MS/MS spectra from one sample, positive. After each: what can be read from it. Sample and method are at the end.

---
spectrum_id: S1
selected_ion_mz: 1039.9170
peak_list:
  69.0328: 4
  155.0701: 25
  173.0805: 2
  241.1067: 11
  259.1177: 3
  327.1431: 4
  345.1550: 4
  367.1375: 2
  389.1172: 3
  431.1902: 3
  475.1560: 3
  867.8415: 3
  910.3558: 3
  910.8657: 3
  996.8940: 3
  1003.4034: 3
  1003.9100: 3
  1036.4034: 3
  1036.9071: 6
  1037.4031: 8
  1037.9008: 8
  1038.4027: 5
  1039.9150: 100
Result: By mass alone: 173.0805 C8H13O4+, 155.0701 C8H11O3+. Retention time: 15.5 min.

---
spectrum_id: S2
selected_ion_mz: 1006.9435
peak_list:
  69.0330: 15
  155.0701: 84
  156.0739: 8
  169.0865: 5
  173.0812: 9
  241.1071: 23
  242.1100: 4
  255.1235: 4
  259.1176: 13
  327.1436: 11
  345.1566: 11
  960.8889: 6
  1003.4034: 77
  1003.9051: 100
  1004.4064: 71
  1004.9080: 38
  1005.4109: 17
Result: By mass alone: 155.0701 C8H11O3+, 69.0330 C4H5O+. Retention time: 15.5 min.

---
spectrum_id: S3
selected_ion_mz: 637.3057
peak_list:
  83.0491: 5  # C5H7O+
  91.0537: 2
  141.0698: 2
  147.1166: 17  # C11H15+
  148.1183: 1
  161.1317: 2  # C12H17+
  163.0152: 3  # C5H8O4P+
  189.1626: 2  # C14H21+
  227.0452: 2
  239.0468: 8  # C11H12O4P+
  260.9923: 2  # C5H11O8P2+
  283.1090: 2
  295.1102: 3  # C22H15O+
  337.0233: 55  # C11H15O8P2+
  338.0269: 7
  393.0863: 42  # C15H23O8P2+
  394.0887: 6
  469.1160: 5  # C21H27O8P2+
  525.1791: 18  # C25H35O8P2+
  526.1836: 4
  581.2422: 24  # C29H43O8P2+ (loss of C4H8)
  582.2450: 8
  637.3035: 100  # C33H51O8P2+ precursor
Result: Best ion formula, uncertain: C33H51O8P2+. Retention time: 15.6 min.
Candidates for C33H50O8P2 [M+H]+, with the chance of each: CC(C)(C)c1ccc(OP2(=O)OCC3(CO2)COP(=O)(Oc2ccc(C(C)(C)C)cc2C(C)(C)C)OC3)c(C(C)(C)C)c1 0.47 | none of these 0.53

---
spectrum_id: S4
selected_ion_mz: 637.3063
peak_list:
  83.0490: 6  # C5H7O+
  91.0543: 3
  133.1015: 3
  141.0696: 2
  147.1165: 24  # C11H15+
  148.1201: 3
  161.1330: 3
  163.0155: 4  # C5H8O4P+
  175.0148: 2
  189.1635: 3
  227.0466: 3
  239.0466: 13  # C11H12O4P+
  260.9922: 3
  283.1107: 2
  295.1096: 5  # C15H20O4P+
  337.0234: 84  # C11H15O8P2+
  338.0275: 8
  393.0861: 62  # C15H23O8P2+
  394.0898: 9
  469.1177: 10  # C21H27O8P2+
  470.1226: 2
  525.1802: 22  # C25H35O8P2+
  526.1844: 5
  581.2422: 29  # C29H43O8P2+ (loss of C4H8)
  582.2463: 8
  637.3039: 100  # C33H51O8P2+ precursor
Result: Best ion formula, uncertain: C33H51O8P2+. Retention time: 15.6 min.
Candidates for C33H50O8P2 [M+H]+, with the chance of each: CC(C)(C)c1ccc(OP2(=O)OCC3(CO2)COP(=O)(Oc2ccc(C(C)(C)C)cc2C(C)(C)C)OC3)c(C(C)(C)C)c1 0.47 | none of these 0.53

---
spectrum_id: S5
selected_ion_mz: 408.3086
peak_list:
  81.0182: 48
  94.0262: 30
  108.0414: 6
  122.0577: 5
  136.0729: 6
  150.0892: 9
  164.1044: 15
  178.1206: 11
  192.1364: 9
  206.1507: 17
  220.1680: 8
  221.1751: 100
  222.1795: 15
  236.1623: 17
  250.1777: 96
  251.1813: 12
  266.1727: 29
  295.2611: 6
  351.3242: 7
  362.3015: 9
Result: Candidate ion formulas, none certain: C22H43NNaO4+ (score 0.08, explains 77%). Retention time: 16.0 min.

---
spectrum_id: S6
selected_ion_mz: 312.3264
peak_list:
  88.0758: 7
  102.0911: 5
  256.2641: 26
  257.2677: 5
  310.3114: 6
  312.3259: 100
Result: The ion is C20H42NO+. Retention time: 16.7 min.

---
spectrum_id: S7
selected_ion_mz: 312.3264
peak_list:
  88.0758: 14  # C4H10NO+
  102.0912: 7  # C5H12NO+
  144.1378: 4  # C8H18NO+
  256.2635: 41  # C16H34NO+ (loss of C4H8)
  257.2678: 8
  312.3259: 100  # C20H42NO+ precursor
Result: Ion C20H42NO+, likely [M+H]+ of C20H41NO; structure open. Retention time: 16.7 min.
Candidates for C20H41NO [M+H]+, with the chance of each: Palmitamide, N-isobutyl-, CCCCCCCCCCCCCCCC(=O)NCC(C)C 0.09 | N-butylhexadecanamide, CCCCCCCCCCCCCCCC(=O)NCCCC 0.08 | none of these 0.83

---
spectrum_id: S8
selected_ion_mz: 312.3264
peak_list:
  74.0598: 3  # C3H8NO+
  88.0758: 13  # C4H10NO+
  102.0915: 8  # C5H12NO+
  116.1058: 2  # C6H14NO+
  256.2637: 28  # C16H34NO+ (loss of C4H8)
  257.2676: 6
  312.3256: 100  # C20H42NO+ precursor
Result: Ion C20H42NO+, likely [M+H]+ of C20H41NO; structure open. Retention time: 16.7 min.
Candidates for C20H41NO [M+H]+, with the chance of each: Palmitamide, N-isobutyl-, CCCCCCCCCCCCCCCC(=O)NCC(C)C 0.09 | N-butylhexadecanamide, CCCCCCCCCCCCCCCC(=O)NCCCC 0.08 | none of these 0.83

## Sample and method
MS platform: impact II
Method: positive mode, impact II
Run type: blank
Title: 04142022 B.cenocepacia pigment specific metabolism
